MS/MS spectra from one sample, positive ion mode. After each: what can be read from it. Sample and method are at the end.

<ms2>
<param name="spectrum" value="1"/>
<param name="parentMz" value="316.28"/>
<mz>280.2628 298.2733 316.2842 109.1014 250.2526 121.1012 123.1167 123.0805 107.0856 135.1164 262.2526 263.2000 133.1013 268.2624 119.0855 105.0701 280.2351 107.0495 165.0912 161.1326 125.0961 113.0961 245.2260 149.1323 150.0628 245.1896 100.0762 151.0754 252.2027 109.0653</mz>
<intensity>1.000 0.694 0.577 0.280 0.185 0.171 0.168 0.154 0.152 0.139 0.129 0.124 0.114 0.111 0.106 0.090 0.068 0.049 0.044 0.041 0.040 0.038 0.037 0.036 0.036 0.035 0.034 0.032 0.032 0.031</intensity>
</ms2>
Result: Low-mass fragments fit 109.1014 C8H13+, 107.0856 C8H11+, 105.0701 C8H9+. It comes off at 4.5 min.

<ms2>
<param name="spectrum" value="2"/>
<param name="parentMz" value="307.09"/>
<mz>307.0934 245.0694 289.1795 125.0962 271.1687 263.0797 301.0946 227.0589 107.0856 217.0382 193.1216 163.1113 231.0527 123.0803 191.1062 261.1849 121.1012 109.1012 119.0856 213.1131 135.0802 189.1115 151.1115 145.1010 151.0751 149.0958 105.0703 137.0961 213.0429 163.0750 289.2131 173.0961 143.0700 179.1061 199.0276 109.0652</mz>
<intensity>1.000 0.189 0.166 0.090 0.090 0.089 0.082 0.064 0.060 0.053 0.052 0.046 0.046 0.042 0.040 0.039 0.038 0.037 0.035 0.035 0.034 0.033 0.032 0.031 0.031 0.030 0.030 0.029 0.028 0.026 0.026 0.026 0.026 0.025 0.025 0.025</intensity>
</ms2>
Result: Low-mass fragments fit 125.0962 C8H13O+, 109.0652 C7H9O+, 107.0856 C8H11+, 105.0703 C8H9+. It comes off at 4.5 min.

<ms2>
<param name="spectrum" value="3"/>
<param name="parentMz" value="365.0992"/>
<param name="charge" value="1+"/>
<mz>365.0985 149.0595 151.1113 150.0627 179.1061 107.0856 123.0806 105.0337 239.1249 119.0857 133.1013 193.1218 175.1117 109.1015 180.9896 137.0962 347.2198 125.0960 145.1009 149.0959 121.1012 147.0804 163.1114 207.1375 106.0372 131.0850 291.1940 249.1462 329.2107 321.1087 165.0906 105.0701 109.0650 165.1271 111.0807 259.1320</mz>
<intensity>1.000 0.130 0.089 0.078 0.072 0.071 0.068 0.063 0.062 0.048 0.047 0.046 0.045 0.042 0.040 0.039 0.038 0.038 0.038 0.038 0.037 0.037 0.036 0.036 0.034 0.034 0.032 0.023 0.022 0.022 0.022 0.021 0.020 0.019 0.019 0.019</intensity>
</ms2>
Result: Low-mass fragments fit 145.1009 C11H13+, 137.0962 C9H13O+, 133.1013 C10H13+, 131.0850 C10H11+, 123.0806 C8H11O+, 119.0857 C9H11+, 111.0807 C7H11O+, 109.1015 C8H13+, 109.0650 C7H9O+, 107.0856 C8H11+, 105.0701 C8H9+. It comes off at 4.5 min.

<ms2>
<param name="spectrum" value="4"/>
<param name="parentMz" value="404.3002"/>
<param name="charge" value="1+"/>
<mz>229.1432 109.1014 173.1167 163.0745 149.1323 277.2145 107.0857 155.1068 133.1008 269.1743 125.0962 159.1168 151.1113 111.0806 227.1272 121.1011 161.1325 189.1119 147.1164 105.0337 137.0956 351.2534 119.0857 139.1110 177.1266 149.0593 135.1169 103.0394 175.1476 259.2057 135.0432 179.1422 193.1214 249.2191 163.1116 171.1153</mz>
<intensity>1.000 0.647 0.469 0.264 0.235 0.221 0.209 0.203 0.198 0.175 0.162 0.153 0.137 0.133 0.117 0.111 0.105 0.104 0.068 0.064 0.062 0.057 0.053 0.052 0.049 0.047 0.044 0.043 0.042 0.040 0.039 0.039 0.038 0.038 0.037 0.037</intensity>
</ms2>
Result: Low-mass fragments fit 161.1325 C12H17+, 159.1168 C12H15+, 155.1068 C9H15O2+, 149.1323 C11H17+, 147.1164 C11H15+, 133.1008 C10H13+, 125.0962 C8H13O+, 119.0857 C9H11+, 111.0806 C7H11O+, 109.1014 C8H13+, 107.0857 C8H11+. It comes off at 4.5 min.

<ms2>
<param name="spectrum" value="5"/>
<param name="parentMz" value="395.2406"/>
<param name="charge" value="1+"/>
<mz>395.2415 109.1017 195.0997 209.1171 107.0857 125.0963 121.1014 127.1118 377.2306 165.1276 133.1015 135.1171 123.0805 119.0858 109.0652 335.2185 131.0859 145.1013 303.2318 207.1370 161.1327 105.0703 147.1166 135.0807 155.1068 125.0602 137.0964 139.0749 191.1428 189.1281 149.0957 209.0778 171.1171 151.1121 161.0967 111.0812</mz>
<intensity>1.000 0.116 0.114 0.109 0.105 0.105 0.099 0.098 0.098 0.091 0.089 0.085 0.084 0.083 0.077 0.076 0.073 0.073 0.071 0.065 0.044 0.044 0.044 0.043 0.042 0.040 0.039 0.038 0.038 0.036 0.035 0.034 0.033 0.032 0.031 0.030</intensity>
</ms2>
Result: Low-mass fragments fit 171.1171 C13H15+, 165.1276 C11H17O+, 161.1327 C12H17+, 155.1068 C9H15O2+, 151.1121 C10H15O+, 147.1166 C11H15+, 145.1013 C11H13+, 137.0964 C9H13O+, 135.1171 C10H15+, 135.0807 C9H11O+, 133.1015 C10H13+, 131.0859 C10H11+, 127.1118 C8H15O+, 125.0963 C8H13O+, 125.0602 C7H9O2+, 123.0805 C8H11O+, 119.0858 C9H11+, 111.0812 C7H11O+, 109.1017 C8H13+, 109.0652 C7H9O+, 107.0857 C8H11+, 105.0703 C8H9+. It comes off at 4.5 min.

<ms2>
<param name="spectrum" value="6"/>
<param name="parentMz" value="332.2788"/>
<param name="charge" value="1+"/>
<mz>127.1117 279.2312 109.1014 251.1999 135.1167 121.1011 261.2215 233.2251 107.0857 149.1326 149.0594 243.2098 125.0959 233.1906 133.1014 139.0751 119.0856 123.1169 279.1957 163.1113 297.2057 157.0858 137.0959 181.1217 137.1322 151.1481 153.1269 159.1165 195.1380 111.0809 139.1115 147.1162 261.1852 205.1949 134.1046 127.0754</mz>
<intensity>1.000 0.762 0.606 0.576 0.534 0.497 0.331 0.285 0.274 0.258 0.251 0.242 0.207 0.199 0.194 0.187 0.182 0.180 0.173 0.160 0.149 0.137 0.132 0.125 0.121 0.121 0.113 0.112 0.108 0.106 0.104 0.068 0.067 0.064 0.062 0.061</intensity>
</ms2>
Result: Low-mass fragments fit 123.1169 C9H15+, 119.0856 C9H11+, 111.0809 C7H11O+, 109.1014 C8H13+, 107.0857 C8H11+. It comes off at 4.5 min.

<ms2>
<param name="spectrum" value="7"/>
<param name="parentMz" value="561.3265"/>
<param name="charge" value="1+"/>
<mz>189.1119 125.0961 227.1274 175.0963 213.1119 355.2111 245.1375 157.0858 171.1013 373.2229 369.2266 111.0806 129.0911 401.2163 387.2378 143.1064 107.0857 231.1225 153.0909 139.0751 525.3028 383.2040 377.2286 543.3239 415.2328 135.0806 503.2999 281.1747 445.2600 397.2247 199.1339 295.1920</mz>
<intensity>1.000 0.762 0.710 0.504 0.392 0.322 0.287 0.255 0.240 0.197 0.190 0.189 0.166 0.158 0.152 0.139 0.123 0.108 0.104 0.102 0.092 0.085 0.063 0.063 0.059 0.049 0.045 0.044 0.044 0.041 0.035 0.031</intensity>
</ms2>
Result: Low-mass fragments fit 129.0911 C7H13O2+, 111.0806 C7H11O+, 107.0857 C8H11+. It comes off at 4.5 min.

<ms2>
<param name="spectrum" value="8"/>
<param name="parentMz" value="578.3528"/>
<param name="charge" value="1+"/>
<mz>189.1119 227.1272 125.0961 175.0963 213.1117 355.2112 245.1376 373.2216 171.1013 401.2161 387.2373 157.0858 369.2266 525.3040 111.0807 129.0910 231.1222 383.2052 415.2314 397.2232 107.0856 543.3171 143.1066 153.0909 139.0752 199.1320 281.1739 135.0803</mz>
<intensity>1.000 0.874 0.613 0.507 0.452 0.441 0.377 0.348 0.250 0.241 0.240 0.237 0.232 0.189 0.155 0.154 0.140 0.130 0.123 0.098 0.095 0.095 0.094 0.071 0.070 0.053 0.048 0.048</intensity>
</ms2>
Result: Low-mass fragments fit 111.0807 C7H11O+, 107.0856 C8H11+. It comes off at 4.5 min.

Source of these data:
Organisms in the study include: Homo sapiens, Felis catus
MS platform: qExactive
Method: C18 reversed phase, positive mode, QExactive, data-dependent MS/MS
Extract: 70% methanol swab extract
Study: Fermentation Festival Samples GNPS
Accession: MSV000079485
